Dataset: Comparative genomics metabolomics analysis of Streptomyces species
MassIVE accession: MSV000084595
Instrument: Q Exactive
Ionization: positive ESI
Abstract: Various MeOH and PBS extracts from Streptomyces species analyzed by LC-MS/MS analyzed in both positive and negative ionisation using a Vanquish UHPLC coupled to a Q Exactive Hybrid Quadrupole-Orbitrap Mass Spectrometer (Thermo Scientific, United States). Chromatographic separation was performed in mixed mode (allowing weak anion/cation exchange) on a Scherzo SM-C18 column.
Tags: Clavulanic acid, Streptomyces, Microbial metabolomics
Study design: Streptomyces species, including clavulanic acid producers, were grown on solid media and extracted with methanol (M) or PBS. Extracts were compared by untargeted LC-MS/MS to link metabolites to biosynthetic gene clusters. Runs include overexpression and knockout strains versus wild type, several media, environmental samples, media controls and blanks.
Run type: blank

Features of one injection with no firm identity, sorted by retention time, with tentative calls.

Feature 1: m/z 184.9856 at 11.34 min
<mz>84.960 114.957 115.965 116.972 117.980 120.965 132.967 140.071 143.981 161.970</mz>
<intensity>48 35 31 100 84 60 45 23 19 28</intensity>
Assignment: Likely inorganic or metal-containing ion. Estimated probability 0.80.

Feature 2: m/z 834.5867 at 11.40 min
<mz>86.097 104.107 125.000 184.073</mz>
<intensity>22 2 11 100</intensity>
<annotation>"C5H12N+" "" "C2H6O4P+" "C5H15NO4P+"</annotation>
Assignment: Tentatively the lipid PC 36:2;O3 (C44H84NO11P, [M+H]+). Estimated probability 0.53.

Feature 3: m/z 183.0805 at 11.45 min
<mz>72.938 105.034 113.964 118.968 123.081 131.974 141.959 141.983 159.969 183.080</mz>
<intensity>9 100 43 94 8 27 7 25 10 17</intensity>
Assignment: Likely Benzophenone, O=C(c1ccccc1)c1ccccc1 (C13H10O, [M+H]+). Some main peaks are unassigned, so the spectrum may be mixed.

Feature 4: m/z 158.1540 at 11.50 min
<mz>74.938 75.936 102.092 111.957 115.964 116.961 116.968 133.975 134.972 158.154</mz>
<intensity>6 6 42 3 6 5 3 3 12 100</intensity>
<annotation>"" "" "C5H12NO+ (loss of C4H8)" "" "" "" "" "" "" "C9H20NO+ precursor"</annotation>
Assignment: Ion C9H20NO+, likely [M+H]+ of C9H19NO; structure open. Estimated probability 0.88.
Ranked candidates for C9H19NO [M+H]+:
N,N-dibutylformamide, CCCCN(C=O)CCCC 19%
N-(2-methylpropyl)pentanamide, CCCCC(=O)NCC(C)C 5%
other 76%

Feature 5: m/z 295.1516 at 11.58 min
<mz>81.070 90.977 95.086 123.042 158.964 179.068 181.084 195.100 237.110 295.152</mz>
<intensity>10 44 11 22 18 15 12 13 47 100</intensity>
<annotation>"C6H9+" "" "C7H11+" "C5H8NaO2+" "" "C8H12NaO3+" "C8H14NaO3+" "C9H16NaO3+" "C11H18NaO4+ (loss of C3H6O)" "C14H24NaO5+ precursor"</annotation>
Assignment: Best ion formula, uncertain: C14H24NaO5+. Estimated probability 0.58.

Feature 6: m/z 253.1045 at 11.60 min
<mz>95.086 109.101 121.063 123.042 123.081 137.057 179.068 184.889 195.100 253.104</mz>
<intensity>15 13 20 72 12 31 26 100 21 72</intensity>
<annotation>"C7H11+" "C8H13+" "C6H10NaO+" "C5H8NaO2+" "C8H11O+" "C6H10NaO2+" "" "" "C9H16NaO3+ (loss of C2H2O2)" "C11H18NaO5+ precursor"</annotation>
Assignment: Ion C11H18NaO5+, likely [M+Na]+ of C11H18O5; structure open. Estimated probability 0.74.

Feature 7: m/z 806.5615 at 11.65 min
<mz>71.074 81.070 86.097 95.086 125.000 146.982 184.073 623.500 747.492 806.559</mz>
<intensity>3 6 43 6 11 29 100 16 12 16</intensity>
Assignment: Precursor loses C3H9N to 747.492. No confident formula. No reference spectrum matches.

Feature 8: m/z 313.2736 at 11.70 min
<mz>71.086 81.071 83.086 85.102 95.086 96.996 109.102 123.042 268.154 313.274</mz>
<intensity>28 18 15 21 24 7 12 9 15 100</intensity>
<annotation>"C5H11+" "C6H9+" "C6H11+" "C6H13+" "C7H11+" "" "C8H13+" "" "" "C19H37O3+ precursor"</annotation>
Assignment: Probably MG 16:0, C19H38O4, as [M+H-H2O]+. Estimated probability 0.86.

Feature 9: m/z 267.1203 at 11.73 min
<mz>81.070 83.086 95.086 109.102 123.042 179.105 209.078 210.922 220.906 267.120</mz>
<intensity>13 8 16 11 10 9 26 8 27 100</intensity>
<annotation>"C6H9+" "C6H11+" "C7H11+" "C8H13+" "C5H8NaO2+" "C9H16NaO2+ (loss of C3H4O3)" "" "" "" "C12H20NaO5+ precursor"</annotation>
Assignment: Ion C12H20NaO5+, likely [M+Na]+ of C12H20O5; structure open. Estimated probability 0.85.

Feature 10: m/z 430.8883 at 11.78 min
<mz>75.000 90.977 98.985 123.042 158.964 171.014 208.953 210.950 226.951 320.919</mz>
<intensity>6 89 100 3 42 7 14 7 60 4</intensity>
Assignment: Likely inorganic or metal-containing ion. Estimated probability 0.80.

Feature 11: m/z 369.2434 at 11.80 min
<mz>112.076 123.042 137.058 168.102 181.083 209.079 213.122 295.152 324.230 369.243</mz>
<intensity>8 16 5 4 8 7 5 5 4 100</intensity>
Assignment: No confident formula. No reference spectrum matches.

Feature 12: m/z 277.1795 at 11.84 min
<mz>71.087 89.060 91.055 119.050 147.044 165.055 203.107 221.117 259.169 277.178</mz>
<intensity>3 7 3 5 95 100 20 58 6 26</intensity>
<annotation>"" "" "" "C8H7O+" "C9H7O2+" "C9H9O3+" "C13H15O2+ (loss of C4H10O)" "C13H17O3+ (loss of C4H8)" "C17H23O2+ (loss of H2O)" "C17H25O3+ precursor"</annotation>
Assignment: [M+H]+ of C17H24O3; best candidate, uncertain: 3,5-Di-tert-butyl-4-hydroxycinnamic acid, (E)-, CC(C)(C)c1cc(C=CC(=O)O)cc(C(C)(C)C)c1O. Class: Cinnamic acids and derivatives. Estimated probability 0.69.
Ranked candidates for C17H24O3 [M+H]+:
3,5-Di-tert-butyl-4-hydroxycinnamic acid, (E)-, CC(C)(C)c1cc(C=CC(=O)O)cc(C(C)(C)C)c1O 69%
6,8-ditert-butyl-2-hydroxy-2,3-dihydrochromen-4-one, CC(C)(C)c1cc2c(c(C(C)(C)C)c1)OC(O)CC2=O 4%
other 27%

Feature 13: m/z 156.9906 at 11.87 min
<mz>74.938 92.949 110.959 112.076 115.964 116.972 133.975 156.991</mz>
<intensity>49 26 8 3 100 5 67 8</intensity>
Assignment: Likely inorganic or metal-containing ion. Estimated probability 0.80.

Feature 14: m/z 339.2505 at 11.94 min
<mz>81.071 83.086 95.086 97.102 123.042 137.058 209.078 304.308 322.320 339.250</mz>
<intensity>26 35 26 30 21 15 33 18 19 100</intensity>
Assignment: No confident formula. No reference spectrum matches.

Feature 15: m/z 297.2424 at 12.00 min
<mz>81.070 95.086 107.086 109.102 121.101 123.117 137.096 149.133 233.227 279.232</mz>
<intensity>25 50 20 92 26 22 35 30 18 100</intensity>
<annotation>"C6H9+" "C7H11+" "C8H11+" "C8H13+" "C9H13+" "C9H15+" "C9H13O+" "C11H17+" "C17H29+ (loss of CH2O2 + H2O)" ""</annotation>
Assignment: Ion formula C18H33O3+; adduct and structure open. Estimated probability 1.00.

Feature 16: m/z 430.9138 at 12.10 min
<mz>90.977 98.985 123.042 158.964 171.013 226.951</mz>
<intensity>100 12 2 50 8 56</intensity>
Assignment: Probably not a sample metabolite as such: salt cluster ion, C6H6O12Na7+. Estimated probability 0.84.

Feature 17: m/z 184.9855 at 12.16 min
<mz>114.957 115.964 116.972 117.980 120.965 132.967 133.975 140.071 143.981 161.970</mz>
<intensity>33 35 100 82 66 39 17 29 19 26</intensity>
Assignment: Likely inorganic or metal-containing ion. Estimated probability 0.80.

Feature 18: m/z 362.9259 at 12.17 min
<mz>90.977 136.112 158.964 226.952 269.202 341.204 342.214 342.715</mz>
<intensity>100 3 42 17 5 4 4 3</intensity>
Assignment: Likely inorganic or metal-containing ion. Estimated probability 0.80.

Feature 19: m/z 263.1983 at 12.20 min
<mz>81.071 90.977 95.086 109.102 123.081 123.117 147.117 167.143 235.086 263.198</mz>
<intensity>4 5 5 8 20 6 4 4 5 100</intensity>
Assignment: Best ion formula, uncertain: C13H23N6+. This spectrum alone may not be enough to confirm it.

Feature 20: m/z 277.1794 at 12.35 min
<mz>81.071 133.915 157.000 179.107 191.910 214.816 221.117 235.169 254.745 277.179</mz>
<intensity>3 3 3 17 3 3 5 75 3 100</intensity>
<annotation>"C6H9+" "" "" "C11H15O2+ (loss of C6H10O)" "" "" "" "C15H23O2+ (loss of C2H2O)" "" "C17H25O3+ precursor"</annotation>
Assignment: Ion C17H25O3+, likely [M+H]+ of C17H24O3; structure open. Estimated probability 0.72.
Ranked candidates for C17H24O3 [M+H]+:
(3,6-ditert-butyl-2-formylphenyl) acetate, CC(=O)Oc1c(C(C)(C)C)ccc(C(C)(C)C)c1C=O 9%
(2,6-ditert-butyl-4-formylphenyl) acetate, CC(=O)Oc1c(C(C)(C)C)cc(C=O)cc1C(C)(C)C 4%
CC(=O)OC=C1C=C(C(C)(C)C)C(=O)C(C(C)(C)C)=C1 3%
other 84%

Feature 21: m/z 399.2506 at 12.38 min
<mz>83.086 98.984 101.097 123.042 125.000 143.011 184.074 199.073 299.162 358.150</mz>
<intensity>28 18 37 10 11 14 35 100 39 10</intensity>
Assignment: Candidate ion formulas, none certain: C18H40O7P+ 0.61; C23H36NaO4+ 0.11. If right, neutral C18H39O7P, [M+H]+. If C18H40O7P+: peaks explained: 299.162 C12H28O6P+, 199.073 C6H16O5P+, 143.011 C2H8O5P+, 125.000 C2H6O4P+, 101.097 C6H13O+, 98.984 H4O4P+, 83.086 C6H11+. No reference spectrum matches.

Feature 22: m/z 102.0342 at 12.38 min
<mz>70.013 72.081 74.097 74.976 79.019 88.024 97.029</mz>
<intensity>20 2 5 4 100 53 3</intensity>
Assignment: No confident formula. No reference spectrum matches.

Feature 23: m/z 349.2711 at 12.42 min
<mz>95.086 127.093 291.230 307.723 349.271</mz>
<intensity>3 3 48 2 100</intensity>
<annotation>"C7H11+" "" "C17H32NaO2+ (loss of C3H6O)" "" "C20H38NaO3+ precursor"</annotation>
Assignment: Best ion formula, uncertain: C20H38NaO3+. Estimated probability 0.79.

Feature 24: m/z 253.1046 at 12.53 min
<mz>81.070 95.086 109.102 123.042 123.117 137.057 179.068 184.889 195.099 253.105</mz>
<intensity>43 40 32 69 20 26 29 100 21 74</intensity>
<annotation>"C6H9+" "C7H11+" "C8H13+" "C5H8NaO2+" "C9H15+" "C6H10NaO2+" "C8H12NaO3+ (loss of C3H6O2)" "" "" "C11H18NaO5+ precursor"</annotation>
Assignment: Ion C11H18NaO5+, likely [M+Na]+ of C11H18O5; structure open. Estimated probability 0.72.

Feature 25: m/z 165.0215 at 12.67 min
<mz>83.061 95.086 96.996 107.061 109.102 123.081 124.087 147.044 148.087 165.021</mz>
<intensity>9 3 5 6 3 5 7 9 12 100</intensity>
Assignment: No confident formula. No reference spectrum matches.

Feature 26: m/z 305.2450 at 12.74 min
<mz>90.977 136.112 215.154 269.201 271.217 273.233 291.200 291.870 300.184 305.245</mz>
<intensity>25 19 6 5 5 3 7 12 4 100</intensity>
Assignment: Ion formula C18H34NaO2+; adduct and structure open. This ion alone may not settle the call.

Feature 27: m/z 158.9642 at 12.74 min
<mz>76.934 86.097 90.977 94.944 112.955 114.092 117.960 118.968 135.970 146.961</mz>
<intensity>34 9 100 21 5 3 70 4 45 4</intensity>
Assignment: Likely inorganic or metal-containing ion. Estimated probability 0.80.

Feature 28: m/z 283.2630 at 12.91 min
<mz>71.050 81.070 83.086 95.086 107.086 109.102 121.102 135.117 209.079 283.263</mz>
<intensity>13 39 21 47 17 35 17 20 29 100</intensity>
<annotation>"C4H7O+" "C6H9+" "C6H11+" "C7H11+" "C8H11+" "C8H13+" "C9H13+" "C10H15+" "" "C18H35O2+ precursor"</annotation>
Assignment: Ion C18H35O2+, likely [M+H]+ of C18H34O2; structure open. Estimated probability 0.77.

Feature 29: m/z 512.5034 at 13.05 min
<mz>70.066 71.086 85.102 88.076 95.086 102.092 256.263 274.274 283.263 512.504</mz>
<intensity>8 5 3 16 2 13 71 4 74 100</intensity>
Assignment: Ion formula C32H66NO3+; adduct and structure open.

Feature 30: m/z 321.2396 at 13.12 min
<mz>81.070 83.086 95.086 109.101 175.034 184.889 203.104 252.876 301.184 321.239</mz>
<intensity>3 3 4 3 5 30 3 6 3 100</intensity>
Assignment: No confident formula. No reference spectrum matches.
